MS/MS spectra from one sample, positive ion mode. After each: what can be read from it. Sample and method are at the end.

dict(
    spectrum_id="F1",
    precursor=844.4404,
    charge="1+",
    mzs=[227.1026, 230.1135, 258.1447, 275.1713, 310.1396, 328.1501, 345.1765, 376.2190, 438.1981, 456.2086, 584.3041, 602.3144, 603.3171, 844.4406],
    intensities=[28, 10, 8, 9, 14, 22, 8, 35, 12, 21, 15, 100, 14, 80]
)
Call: Best ion formula, uncertain: C36H62N9O14+. Estimated probability 0.68. Eluted at 113 s.
Annotated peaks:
844.4406 = precursor
230.1135 = C9H16N3O4+
227.1026 = C10H15N2O4+

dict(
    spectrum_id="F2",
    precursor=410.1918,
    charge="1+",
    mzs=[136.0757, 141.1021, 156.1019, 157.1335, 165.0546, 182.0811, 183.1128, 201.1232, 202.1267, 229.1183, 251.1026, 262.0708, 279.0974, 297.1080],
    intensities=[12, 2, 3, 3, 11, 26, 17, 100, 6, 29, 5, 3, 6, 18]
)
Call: [M+H]+ of C19H27N3O7; a weak lead is Ile-Asp-Tyr, CCC(C)C(N)C(=O)NC(CC(=O)O)C(=O)NC(Cc1ccc(O)cc1)C(=O)O or something close to it. Class: Polypeptides. Estimated probability 0.51. Eluted at 113 s.
Annotated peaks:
297.1080 = C13H17N2O6+
279.0974 = C13H15N2O5+
251.1026 = C12H15N2O4+
229.1183 = C10H17N2O4+
201.1232 = C9H17N2O3+
183.1128 = C9H15N2O2+
182.0811 = C9H12NO3+
165.0546 = C9H9O3+
136.0757 = C8H10NO+

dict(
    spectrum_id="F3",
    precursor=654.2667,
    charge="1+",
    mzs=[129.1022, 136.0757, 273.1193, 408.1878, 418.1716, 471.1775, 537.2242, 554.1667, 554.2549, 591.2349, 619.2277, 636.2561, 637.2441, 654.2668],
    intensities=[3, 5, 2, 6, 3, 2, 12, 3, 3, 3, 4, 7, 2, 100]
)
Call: Losses from the precursor: H2O to 636.2561, H2O + NH3 to 619.2277. Formula: undetermined. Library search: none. Eluted at 119 s.

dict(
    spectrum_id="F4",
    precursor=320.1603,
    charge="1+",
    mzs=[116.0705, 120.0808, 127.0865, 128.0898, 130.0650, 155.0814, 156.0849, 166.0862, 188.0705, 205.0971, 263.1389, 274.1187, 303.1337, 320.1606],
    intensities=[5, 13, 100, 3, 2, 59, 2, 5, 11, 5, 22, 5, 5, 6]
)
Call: [M+H]+ of C16H21N3O4; probably Gly-Pro-Phe, NCC(=O)N1CCCC1C(=O)NC(Cc1ccccc1)C(=O)O or a near isomer. Class: Polypeptides. Estimated probability 0.74. Eluted at 121 s.
Structure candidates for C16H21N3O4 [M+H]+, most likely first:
Gly-Pro-Phe, NCC(=O)N1CCCC1C(=O)NC(Cc1ccccc1)C(=O)O 0.74
not listed 0.26
Annotated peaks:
320.1606 = precursor
303.1337 = C16H19N2O4+
274.1187 = C14H16N3O3+
263.1389 = C14H19N2O3+
205.0971 = C11H13N2O2+
188.0705 = C11H10NO2+
166.0862 = C9H12NO2+
155.0814 = C7H11N2O2+
127.0865 = C6H11N2O+
120.0808 = C8H10N+
116.0705 = C5H10NO2+

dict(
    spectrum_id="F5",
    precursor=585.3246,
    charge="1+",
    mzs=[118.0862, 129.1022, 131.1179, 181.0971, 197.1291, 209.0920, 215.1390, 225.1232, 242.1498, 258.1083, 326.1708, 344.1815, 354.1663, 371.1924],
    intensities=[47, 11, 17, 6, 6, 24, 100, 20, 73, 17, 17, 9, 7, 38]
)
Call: Best ion formula, uncertain: C26H45N6O9+. Estimated probability 0.78. Eluted at 121 s.
Annotated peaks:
371.1924 = C16H27N4O6+
354.1663 = C16H24N3O6+
344.1815 = C15H26N3O6+
326.1708 = C15H24N3O5+
258.1083 = C10H16N3O5+
242.1498 = C11H20N3O3+
225.1232 = C11H17N2O3+
215.1390 = C10H19N2O3+
209.0920 = C10H13N2O3+
197.1291 = C10H17N2O2+
181.0971 = C9H13N2O2+
131.1179 = C6H15N2O+
129.1022 = C6H13N2O+
118.0862 = C5H12NO2+

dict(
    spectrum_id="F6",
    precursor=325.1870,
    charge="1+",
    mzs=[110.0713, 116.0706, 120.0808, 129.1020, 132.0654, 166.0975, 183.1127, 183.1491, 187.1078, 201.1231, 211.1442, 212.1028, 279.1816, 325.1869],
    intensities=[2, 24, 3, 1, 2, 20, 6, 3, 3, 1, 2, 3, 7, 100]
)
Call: Best ion formula, uncertain: C15H25N4O4+. The call may need more than this one scan. Estimated probability 0.62. Eluted at 123 s.
Annotated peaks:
325.1869 = precursor
279.1816 = C14H23N4O2+
212.1028 = C9H14N3O3+
211.1442 = C11H19N2O2+
201.1231 = C9H17N2O3+
187.1078 = C8H15N2O3+
183.1491 = C10H19N2O+
183.1127 = C9H15N2O2+
166.0975 = C8H12N3O+
132.0654 = C5H10NO3+
129.1020 = C6H13N2O+
120.0808 = C8H10N+
116.0706 = C5H10NO2+
110.0713 = C5H8N3+

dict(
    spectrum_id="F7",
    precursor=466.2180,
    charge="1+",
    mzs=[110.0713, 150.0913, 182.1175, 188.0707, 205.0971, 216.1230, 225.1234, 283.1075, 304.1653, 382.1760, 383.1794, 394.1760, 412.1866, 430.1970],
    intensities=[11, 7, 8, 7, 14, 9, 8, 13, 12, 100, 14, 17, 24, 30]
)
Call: Likely formula C22H31N3O8 ([M+H]+, ion C22H32N3O8+). Estimated probability 0.80. Eluted at 124 s.
Annotated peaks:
430.1970 = C22H28N3O6+
412.1866 = C22H26N3O5+
394.1760 = C22H24N3O4+
382.1760 = C21H24N3O4+
304.1653 = C16H22N3O3+
225.1234 = C11H17N2O3+
216.1230 = C10H18NO4+
205.0971 = C11H13N2O2+
188.0707 = C11H10NO2+
182.1175 = C10H16NO2+
150.0913 = C9H12NO+
110.0713 = C5H8N3+

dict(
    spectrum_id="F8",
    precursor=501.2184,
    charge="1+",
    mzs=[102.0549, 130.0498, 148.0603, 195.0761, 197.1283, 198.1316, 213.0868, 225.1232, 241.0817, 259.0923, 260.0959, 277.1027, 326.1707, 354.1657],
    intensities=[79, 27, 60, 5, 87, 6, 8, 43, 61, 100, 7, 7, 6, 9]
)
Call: Likely formula C21H32N4O10 ([M+H]+, ion C21H33N4O10+). Class: Polypeptides. Estimated probability 0.89. Eluted at 126 s.
Structure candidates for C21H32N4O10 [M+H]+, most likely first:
CC(C)CC(NC(=O)C1CCC(=O)N1)C(=O)NC(CCC(=O)O)C(=O)NC(CCC(=O)O)C(=O)O (in silico) 0.08
CCC(C)C(NC(=O)C1CCC(=O)N1)C(=O)NC(CCC(=O)O)C(=O)NC(CCC(=O)O)C(=O)O (in silico) 0.07
not listed 0.85
Annotated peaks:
354.1657 = C16H24N3O6+
326.1707 = C15H24N3O5+
277.1027 = C10H17N2O7+
259.0923 = C10H15N2O6+
241.0817 = C10H13N2O5+
225.1232 = C11H17N2O3+
213.0868 = C9H13N2O4+
197.1283 = C10H17N2O2+
195.0761 = C9H11N2O3+
148.0603 = C5H10NO4+
130.0498 = C5H8NO3+
102.0549 = C4H8NO2+

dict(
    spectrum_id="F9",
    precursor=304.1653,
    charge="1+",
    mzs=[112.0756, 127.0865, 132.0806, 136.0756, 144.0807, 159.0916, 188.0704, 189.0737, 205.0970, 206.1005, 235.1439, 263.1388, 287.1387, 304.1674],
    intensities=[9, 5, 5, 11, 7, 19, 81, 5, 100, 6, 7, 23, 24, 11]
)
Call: [M+H]+ of C16H21N3O3; a weak lead is Val-trp, CC(C)C(N)C(=O)NC(Cc1c[nH]c2ccccc12)C(=O)O or something close to it. Estimated probability 0.60. Eluted at 128 s.
Structure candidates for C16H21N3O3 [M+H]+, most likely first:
Val-trp, CC(C)C(N)C(=O)NC(Cc1c[nH]c2ccccc12)C(=O)O 0.60
2-(2-aminopentanoylamino)-3-(1H-indol-3-yl)propanoic acid, CCCC(N)C(=O)NC(Cc1c[nH]c2ccccc12)C(=O)O 0.05
NCCCCC(=O)NC(Cc1c[nH]c2ccccc12)C(=O)O (in silico) 0.03
not listed 0.32
Annotated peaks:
304.1674 = precursor
287.1387 = C16H19N2O3+
263.1388 = C14H19N2O3+
235.1439 = C13H19N2O2+
205.0970 = C11H13N2O2+
188.0704 = C11H10NO2+
159.0916 = C10H11N2+
144.0807 = C10H10N+
136.0756 = C8H10NO+
132.0806 = C9H10N+
127.0865 = C6H11N2O+
112.0756 = C6H10NO+

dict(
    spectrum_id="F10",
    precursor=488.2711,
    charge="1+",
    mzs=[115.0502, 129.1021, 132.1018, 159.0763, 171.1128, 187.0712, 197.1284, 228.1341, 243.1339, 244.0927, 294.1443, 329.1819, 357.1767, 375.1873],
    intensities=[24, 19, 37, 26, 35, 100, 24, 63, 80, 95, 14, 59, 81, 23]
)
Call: Best ion formula, uncertain: C21H38N5O8+. This scan alone may not settle the call. Estimated probability 0.67. Eluted at 128 s.
Annotated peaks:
375.1873 = C15H27N4O7+
357.1767 = C15H25N4O6+
329.1819 = C14H25N4O5+
294.1443 = C14H20N3O4+
244.0927 = C9H14N3O5+
243.1339 = C11H19N2O4+
228.1341 = C10H18N3O3+
197.1284 = C10H17N2O2+
187.0712 = C7H11N2O4+
171.1128 = C8H15N2O2+
159.0763 = C6H11N2O3+
132.1018 = C6H14NO2+
129.1021 = C6H13N2O+
115.0502 = C4H7N2O2+

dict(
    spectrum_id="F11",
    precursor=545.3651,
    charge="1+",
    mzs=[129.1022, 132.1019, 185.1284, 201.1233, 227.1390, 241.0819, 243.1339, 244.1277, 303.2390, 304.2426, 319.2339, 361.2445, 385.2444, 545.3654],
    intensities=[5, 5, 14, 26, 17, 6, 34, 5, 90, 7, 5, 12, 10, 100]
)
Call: [M+H]+ of C25H48N6O7; a weak lead is CC(=O)N(O)CCCCCNC(=O)CCC(=O)NCCCCCNC(=O)CCC(=O)N(O)CCCCCN or something close to it. Class: Fatty Acyls. Estimated probability 0.52. Eluted at 129 s.
Structure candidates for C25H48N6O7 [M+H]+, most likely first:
CC(=O)N(O)CCCCCNC(=O)CCC(=O)N(O)CCCCCNC(=O)CCC(=O)NCCCCCN 0.15
CC(=O)NCCCCCNC(=O)CCC(=O)N(O)CCCCCNC(=O)CCC(=O)N(O)CCCCCN 0.08
CC(=O)N(O)CCCCCNC(=O)CCC(=O)NCCCCCNC(=O)CCC(=O)N(O)CCCCCN 0.05
not listed 0.72
Annotated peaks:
545.3654 = precursor
385.2444 = C18H33N4O5+
361.2445 = C16H33N4O5+
319.2339 = C14H31N4O4+
303.2390 = C14H31N4O3+
241.0819 = C10H13N2O5+
227.1390 = C11H19N2O3+
201.1233 = C9H17N2O3+
185.1284 = C9H17N2O2+
132.1019 = C6H14NO2+
129.1022 = C6H13N2O+

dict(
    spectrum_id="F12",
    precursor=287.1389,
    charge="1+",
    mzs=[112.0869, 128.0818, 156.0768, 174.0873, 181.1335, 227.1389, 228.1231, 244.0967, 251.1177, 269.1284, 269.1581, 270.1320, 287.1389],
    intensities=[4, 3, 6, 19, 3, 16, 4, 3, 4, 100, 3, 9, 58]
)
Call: Best ion formula, uncertain: C16H19N2O3+. Estimated probability 0.69. Eluted at 130 s.
Structure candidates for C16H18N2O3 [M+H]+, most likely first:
OCC(O)C(O)CCc1nccc2c1[nH]c1ccccc12 (in silico) 0.12
Epiisopiloturine, Cn1cnc(CC2COC(=O)C2C(O)c2ccccc2)c1 0.05
Pilosine, Cn1cncc1CC1COC(=O)C1C(O)c1ccccc1 0.04
not listed 0.79
Annotated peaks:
287.1389 = precursor
269.1284 = C16H17N2O2+

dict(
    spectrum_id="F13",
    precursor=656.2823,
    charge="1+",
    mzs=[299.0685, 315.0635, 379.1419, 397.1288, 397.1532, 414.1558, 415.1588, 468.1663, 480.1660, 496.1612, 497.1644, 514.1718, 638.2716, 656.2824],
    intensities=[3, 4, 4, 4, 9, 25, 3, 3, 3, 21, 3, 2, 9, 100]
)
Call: Losses from the precursor: H2O to 638.2716. Tentative formulas, best first: C36H43NNaO9+ (score 0.19, explains 96%). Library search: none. Eluted at 131 s.

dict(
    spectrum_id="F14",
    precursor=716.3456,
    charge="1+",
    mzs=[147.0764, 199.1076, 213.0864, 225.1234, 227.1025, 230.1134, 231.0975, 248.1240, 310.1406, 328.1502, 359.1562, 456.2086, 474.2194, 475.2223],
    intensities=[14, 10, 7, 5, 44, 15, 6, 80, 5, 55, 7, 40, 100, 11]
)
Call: Best ion formula, uncertain: C30H50N7O13+. Estimated probability 0.68. Eluted at 131 s.
Annotated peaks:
248.1240 = C9H18N3O5+
231.0975 = C9H15N2O5+
230.1134 = C9H16N3O4+
227.1025 = C10H15N2O4+
225.1234 = C11H17N2O3+
213.0864 = C9H13N2O4+
199.1076 = C9H15N2O3+
147.0764 = C5H11N2O3+

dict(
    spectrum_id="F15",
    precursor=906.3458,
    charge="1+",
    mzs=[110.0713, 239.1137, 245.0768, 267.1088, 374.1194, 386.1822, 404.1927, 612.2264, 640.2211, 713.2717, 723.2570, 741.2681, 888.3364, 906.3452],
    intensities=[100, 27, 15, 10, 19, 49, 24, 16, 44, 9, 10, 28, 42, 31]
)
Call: Likely formula C38H51N9O17 ([M+H]+, ion C38H52N9O17+). Estimated probability 0.82. Eluted at 133 s.
Annotated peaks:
906.3452 = precursor
888.3364 = C38H50N9O16+
110.0713 = C5H8N3+

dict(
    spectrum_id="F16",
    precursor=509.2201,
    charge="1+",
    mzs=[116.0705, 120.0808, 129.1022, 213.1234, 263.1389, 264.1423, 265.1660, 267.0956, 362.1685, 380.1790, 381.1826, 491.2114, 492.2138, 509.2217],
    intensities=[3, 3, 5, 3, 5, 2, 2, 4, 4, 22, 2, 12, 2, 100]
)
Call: Likely formula C21H34N4O9 ([M+Na]+, ion C21H34N4NaO9+). Estimated probability 0.80. Eluted at 135 s.
Annotated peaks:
509.2217 = precursor
491.2114 = C21H32N4NaO8+
380.1790 = C16H27N3NaO6+
362.1685 = C16H25N3NaO5+
267.0956 = C10H16N2NaO5+
263.1389 = C14H19N2O3+
213.1234 = C10H17N2O3+
129.1022 = C6H13N2O+
120.0808 = C8H10N+
116.0705 = C5H10NO2+

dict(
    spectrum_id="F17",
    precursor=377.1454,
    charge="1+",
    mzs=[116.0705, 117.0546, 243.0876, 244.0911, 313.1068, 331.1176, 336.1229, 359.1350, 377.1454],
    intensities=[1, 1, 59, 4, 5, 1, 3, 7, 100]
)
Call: Likely Riboflavin, Cc1cc2nc3c(=O)[nH]c(=O)nc-3n(CC(O)C(O)C(O)CO)c2cc1C (C17H20N4O6, [M+H]+). Class: Pteridines and derivatives. Estimated probability 0.89. Eluted at 136 s.
Structure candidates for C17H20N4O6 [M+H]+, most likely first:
Riboflavin, Cc1cc2nc3c(=O)[nH]c(=O)nc-3n(CC(O)C(O)C(O)CO)c2cc1C 0.89
not listed 0.11
Annotated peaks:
377.1454 = precursor
359.1350 = C17H19N4O5+

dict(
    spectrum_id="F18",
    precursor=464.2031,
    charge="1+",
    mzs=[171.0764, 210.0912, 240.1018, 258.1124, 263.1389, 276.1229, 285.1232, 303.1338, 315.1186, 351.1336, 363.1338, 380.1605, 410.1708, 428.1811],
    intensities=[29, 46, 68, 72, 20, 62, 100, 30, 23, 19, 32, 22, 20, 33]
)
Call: Likely formula C22H29N3O8 ([M+H]+, ion C22H30N3O8+). Estimated probability 0.90. Eluted at 140 s.
Annotated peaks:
428.1811 = C22H26N3O6+
410.1708 = C22H24N3O5+
380.1605 = C21H22N3O4+
363.1338 = C21H19N2O4+
351.1336 = C20H19N2O4+
315.1186 = C13H19N2O7+
303.1338 = C16H19N2O4+
285.1232 = C16H17N2O3+
276.1229 = C15H18NO4+
263.1389 = C14H19N2O3+
258.1124 = C15H16NO3+
240.1018 = C15H14NO2+
210.0912 = C14H12NO+
171.0764 = C7H11N2O3+

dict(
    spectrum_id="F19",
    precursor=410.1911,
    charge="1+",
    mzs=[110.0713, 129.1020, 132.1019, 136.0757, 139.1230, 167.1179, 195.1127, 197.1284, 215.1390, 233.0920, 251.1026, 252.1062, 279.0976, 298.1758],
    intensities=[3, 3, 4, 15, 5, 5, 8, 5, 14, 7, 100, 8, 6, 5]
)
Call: [M+H]+ of C19H27N3O7; a weak lead is Asp-Tyr-Ile, CCC(C)C(NC(=O)C(Cc1ccc(O)cc1)NC(=O)C(N)CC(=O)O)C(=O)O or something close to it. Class: Polypeptides. Estimated probability 0.51. Eluted at 140 s.
Structure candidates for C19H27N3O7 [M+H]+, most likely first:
Asp-Tyr-Leu, CC(C)CC(NC(=O)C(Cc1ccc(O)cc1)NC(=O)C(N)CC(=O)O)C(=O)O 0.27
Asp-Tyr-Ile, CCC(C)C(NC(=O)C(Cc1ccc(O)cc1)NC(=O)C(N)CC(=O)O)C(=O)O 0.17
not listed 0.56
Annotated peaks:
298.1758 = C14H24N3O4+
279.0976 = C13H15N2O5+
251.1026 = C12H15N2O4+
233.0920 = C12H13N2O3+
215.1390 = C10H19N2O3+
197.1284 = C10H17N2O2+
195.1127 = C10H15N2O2+
167.1179 = C9H15N2O+
139.1230 = C8H15N2+
136.0757 = C8H10NO+
132.1019 = C6H14NO2+

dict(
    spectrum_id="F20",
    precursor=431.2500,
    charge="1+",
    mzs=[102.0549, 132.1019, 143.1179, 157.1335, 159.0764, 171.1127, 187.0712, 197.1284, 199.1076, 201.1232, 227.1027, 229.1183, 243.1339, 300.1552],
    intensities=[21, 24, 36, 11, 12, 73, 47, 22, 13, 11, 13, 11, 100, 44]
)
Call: Likely formula C19H34N4O7 ([M+H]+, ion C19H35N4O7+). Estimated probability 0.88. Eluted at 140 s.
Annotated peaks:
300.1552 = C13H22N3O5+
243.1339 = C11H19N2O4+
229.1183 = C10H17N2O4+
227.1027 = C10H15N2O4+
201.1232 = C9H17N2O3+
199.1076 = C9H15N2O3+
197.1284 = C10H17N2O2+
187.0712 = C7H11N2O4+
171.1127 = C8H15N2O2+
159.0764 = C6H11N2O3+
157.1335 = C8H17N2O+
143.1179 = C7H15N2O+
132.1019 = C6H14NO2+
102.0549 = C4H8NO2+

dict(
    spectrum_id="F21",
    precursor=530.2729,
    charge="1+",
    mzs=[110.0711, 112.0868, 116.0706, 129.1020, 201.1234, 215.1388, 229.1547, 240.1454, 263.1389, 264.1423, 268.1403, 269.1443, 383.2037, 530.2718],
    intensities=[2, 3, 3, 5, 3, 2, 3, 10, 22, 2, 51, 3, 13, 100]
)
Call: Likely formula C25H35N7O6 ([M+H]+, ion C25H36N7O6+). Estimated probability 0.77. Eluted at 141 s.
Structure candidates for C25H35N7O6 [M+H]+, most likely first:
N=C(N)NCCCC(NC(=O)C1CCC(=O)N1)C(=O)N1CCCC1C(=O)NC(Cc1ccccc1)C(=O)O (in silico) 0.18
not listed 0.82
Annotated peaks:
530.2718 = precursor
383.2037 = C16H27N6O5+
268.1403 = C11H18N5O3+
263.1389 = C14H19N2O3+
229.1547 = C11H21N2O3+
215.1388 = C10H19N2O3+
201.1234 = C9H17N2O3+
129.1020 = C6H13N2O+
116.0706 = C5H10NO2+
112.0868 = C5H10N3+
110.0711 = C5H8N3+

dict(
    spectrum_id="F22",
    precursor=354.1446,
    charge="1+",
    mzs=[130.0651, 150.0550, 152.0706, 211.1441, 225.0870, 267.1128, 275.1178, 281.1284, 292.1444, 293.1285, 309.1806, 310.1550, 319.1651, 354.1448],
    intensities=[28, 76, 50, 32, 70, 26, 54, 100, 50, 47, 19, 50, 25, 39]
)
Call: [M+H]+ of C19H19N3O4; a weak lead is Cc1ncc(CO)c(C2NC(C(=O)O)Cc3c2[nH]c2ccccc32)c1O or something close to it. Estimated probability 0.51. Eluted at 141 s.
Structure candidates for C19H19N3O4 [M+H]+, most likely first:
Cc1ncc(CO)c(C2NC(C(=O)O)Cc3c2[nH]c2ccccc32)c1O 0.40
Cc1ncc(CO)c(C=NC(Cc2c[nH]c3ccccc23)C(=O)O)c1O 0.05
O=C(O)C1=CC(=CC=NC(Cc2c[nH]c3ccccc23)C(=O)O)CCN1 0.04
not listed 0.51
Annotated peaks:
354.1448 = precursor
310.1550 = C18H20N3O2+
293.1285 = C18H17N2O2+
292.1444 = C18H18N3O+
281.1284 = C17H17N2O2+
275.1178 = C18H15N2O+
267.1128 = C16H15N2O2+
225.0870 = C10H13N2O4+
152.0706 = C8H10NO2+
150.0550 = C8H8NO2+
130.0651 = C9H8N+

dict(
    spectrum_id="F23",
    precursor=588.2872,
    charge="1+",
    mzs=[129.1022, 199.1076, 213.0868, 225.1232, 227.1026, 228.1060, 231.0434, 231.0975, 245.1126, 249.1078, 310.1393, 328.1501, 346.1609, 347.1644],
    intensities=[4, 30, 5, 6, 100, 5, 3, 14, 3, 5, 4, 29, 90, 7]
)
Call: [M+H]+ of C25H41N5O11; a weak lead is CC(C)CC(N)C(=O)N1CCCC1C(=O)NC(CCC(=O)O)C(=O)NC(C(=O)NC(CCC(=O)O)C(=O)O)C(C)O or something close to it. Class: Polypeptides. Estimated probability 0.51. Eluted at 141 s.
Annotated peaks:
346.1609 = C14H24N3O7+
328.1501 = C14H22N3O6+
310.1393 = C14H20N3O5+
249.1078 = C9H17N2O6+
231.0975 = C9H15N2O5+
227.1026 = C10H15N2O4+
225.1232 = C11H17N2O3+
213.0868 = C9H13N2O4+
199.1076 = C9H15N2O3+
129.1022 = C6H13N2O+

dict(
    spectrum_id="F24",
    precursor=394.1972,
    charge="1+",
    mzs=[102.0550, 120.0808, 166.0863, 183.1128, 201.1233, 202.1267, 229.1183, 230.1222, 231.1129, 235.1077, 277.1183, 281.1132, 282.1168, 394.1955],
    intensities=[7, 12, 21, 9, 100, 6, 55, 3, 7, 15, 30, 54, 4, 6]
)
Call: [M+H]+ of C19H27N3O6; probably Glu-Val-Phe, CC(C)C(NC(=O)C(N)CCC(=O)O)C(=O)NC(Cc1ccccc1)C(=O)O or a near isomer. Estimated probability 0.83. Eluted at 142 s.
Annotated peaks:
394.1955 = precursor
281.1132 = C13H17N2O5+
277.1183 = C14H17N2O4+
235.1077 = C12H15N2O3+
231.1129 = C13H15N2O2+
229.1183 = C10H17N2O4+
201.1233 = C9H17N2O3+
183.1128 = C9H15N2O2+
166.0863 = C9H12NO2+
120.0808 = C8H10N+
102.0550 = C4H8NO2+

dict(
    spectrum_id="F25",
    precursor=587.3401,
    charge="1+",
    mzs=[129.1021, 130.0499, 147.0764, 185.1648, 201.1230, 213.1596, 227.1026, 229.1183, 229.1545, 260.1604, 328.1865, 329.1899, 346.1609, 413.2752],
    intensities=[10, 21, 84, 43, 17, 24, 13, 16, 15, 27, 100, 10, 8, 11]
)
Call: Likely formula C26H46N6O9 ([M+H]+, ion C26H47N6O9+). Class: Carboxylic acids and derivatives. Estimated probability 0.81. Eluted at 145 s.
Annotated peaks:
346.1609 = C14H24N3O7+
328.1865 = C15H26N3O5+
260.1604 = C11H22N3O4+
229.1545 = C11H21N2O3+
229.1183 = C10H17N2O4+
227.1026 = C10H15N2O4+
213.1596 = C11H21N2O2+
201.1230 = C9H17N2O3+
185.1648 = C10H21N2O+
147.0764 = C5H11N2O3+
130.0499 = C5H8NO3+
129.1021 = C6H13N2O+

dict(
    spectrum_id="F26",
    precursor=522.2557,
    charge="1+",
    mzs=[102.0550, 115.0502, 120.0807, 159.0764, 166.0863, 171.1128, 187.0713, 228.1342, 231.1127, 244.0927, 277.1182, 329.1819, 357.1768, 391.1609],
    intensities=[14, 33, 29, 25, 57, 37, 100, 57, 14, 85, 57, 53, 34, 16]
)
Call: Low-mass fragments fit 159.0764 C6H11N2O3+, 120.0807 C8H10N+, 115.0502 C4H7N2O2+, 102.0550 C4H8NO2+. Often a marker: 120.0807 (phenylalanine immonium); isomers are possible. Formula: undetermined. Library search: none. Eluted at 145 s.

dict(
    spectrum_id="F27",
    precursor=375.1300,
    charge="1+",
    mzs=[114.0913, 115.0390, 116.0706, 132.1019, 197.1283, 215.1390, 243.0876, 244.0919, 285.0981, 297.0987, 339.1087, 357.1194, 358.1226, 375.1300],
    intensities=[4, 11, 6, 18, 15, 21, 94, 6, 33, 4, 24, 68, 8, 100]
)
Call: Best ion formula, uncertain: C17H19N4O6+. Class: Pteridines and derivatives. Estimated probability 0.70. Eluted at 146 s.
Structure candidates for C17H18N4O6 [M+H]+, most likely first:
Vitamin B2 aldehyde, Cc1cc2nc3c(=O)[nH]c(=O)nc-3n(CC(O)C(O)C(O)C=O)c2cc1C 0.33
Cc1cc2nc3c(=O)[nH]c(=O)nc-3n(CC3OC(O)C(O)C3O)c2cc1C 0.13
not listed 0.54
Annotated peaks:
375.1300 = precursor
357.1194 = C17H17N4O5+
339.1087 = C17H15N4O4+
297.0987 = C15H13N4O3+
285.0981 = C14H13N4O3+
243.0876 = C12H11N4O2+
116.0706 = C5H10NO2+
115.0390 = C5H7O3+
114.0913 = C6H12NO+

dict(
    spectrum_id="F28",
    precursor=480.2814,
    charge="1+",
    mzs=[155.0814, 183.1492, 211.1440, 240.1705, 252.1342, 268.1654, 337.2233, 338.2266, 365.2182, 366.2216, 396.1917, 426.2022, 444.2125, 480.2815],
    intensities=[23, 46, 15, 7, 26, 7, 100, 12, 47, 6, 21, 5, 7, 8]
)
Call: [M+H]+ of C23H37N5O6; a weak lead is CCC(C)C(NC(=O)C1CCCN1C(=O)CNC(=O)C1CCCN1)C(=O)N1CCCC1C(=O)O or something close to it. Class: Polypeptides. Estimated probability 0.52. Eluted at 146 s.
Structure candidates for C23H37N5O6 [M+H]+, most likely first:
CCC(C)C(NC(=O)C1CCCN1C(=O)CNC(=O)C1CCCN1)C(=O)N1CCCC1C(=O)O 0.41
CC(C)CC(NC(=O)C1CCCN1C(=O)CNC(=O)C1CCCN1)C(=O)N1CCCC1C(=O)O (in silico) 0.04
not listed 0.55
Annotated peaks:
480.2815 = precursor
365.2182 = C18H29N4O4+
337.2233 = C17H29N4O3+
268.1654 = C13H22N3O3+
252.1342 = C12H18N3O3+
240.1705 = C12H22N3O2+
211.1440 = C11H19N2O2+
183.1492 = C10H19N2O+
155.0814 = C7H11N2O2+

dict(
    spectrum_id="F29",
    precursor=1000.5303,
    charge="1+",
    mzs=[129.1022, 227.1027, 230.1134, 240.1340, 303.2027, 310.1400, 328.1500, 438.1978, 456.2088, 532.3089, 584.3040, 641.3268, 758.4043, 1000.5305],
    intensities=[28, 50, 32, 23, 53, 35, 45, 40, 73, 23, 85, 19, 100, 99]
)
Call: Formula: undetermined. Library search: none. Eluted at 146 s.

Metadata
Organism: Streptomyces sp.
Instrument: Q Exactive
Preparation in this study: Strains grown 14 days at 28 C on solid ISP-2 in 96-deep-well plates, extracted with methanol by sonication, dried, redissolved in 50% methanol. Kinetex C18 UHPLC, Q Exactive, positive mode DDA.
Sample: material: culture extract; medium: ISP-2 agar; time: 14 days; extract: methanol; method: C18 reversed phase, positive mode DDA, Q Exactive
Title: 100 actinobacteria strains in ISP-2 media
